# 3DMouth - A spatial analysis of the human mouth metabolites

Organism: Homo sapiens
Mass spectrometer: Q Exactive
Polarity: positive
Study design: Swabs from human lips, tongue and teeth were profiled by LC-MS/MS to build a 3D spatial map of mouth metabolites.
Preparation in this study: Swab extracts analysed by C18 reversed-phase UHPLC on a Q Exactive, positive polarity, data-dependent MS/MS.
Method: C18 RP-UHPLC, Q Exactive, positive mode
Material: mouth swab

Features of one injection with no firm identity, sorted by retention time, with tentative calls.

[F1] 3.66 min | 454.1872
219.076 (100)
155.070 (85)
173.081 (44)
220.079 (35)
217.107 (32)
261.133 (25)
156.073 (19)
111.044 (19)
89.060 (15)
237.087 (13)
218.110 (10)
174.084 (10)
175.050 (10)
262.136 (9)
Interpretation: Fragments with one fitting formula: 89.060 C4H9O2+. Possible markers: 89.060 (polyethylene glycol unit).

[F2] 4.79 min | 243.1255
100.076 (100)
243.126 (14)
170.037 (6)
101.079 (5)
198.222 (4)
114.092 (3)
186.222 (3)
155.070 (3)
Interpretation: Formula candidates: C13H15N4O+ (score 0.36, explains 61%).

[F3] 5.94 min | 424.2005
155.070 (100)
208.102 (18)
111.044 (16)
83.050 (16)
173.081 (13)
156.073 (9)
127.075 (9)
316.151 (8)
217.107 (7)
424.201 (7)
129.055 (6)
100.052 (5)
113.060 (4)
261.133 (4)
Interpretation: No annotation.

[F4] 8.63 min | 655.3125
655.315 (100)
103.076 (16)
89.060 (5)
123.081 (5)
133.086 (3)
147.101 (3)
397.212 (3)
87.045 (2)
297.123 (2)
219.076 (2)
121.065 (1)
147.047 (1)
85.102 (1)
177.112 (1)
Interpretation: Fragments with one fitting formula: 89.060 C4H9O2+, 87.045 C4H7O2+, 85.102 C6H13+. Possible markers: 89.060 (polyethylene glycol unit).

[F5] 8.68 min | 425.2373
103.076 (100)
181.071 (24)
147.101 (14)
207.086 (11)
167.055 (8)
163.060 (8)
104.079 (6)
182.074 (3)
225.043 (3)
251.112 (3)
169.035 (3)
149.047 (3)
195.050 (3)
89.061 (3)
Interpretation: Formula candidates: C19H37O10+ (score 0.43, explains 86%).

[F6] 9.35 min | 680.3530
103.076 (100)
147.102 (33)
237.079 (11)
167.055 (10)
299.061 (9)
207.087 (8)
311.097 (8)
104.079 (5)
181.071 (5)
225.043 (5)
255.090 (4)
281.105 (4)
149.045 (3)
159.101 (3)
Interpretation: Formula candidates: C31H54NO15+ (score 0.09, explains 90%).

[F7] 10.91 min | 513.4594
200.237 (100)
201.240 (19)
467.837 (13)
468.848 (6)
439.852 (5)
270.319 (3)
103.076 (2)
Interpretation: Formula candidates: C30H61N2O4+ (score 0.14, explains 52%).
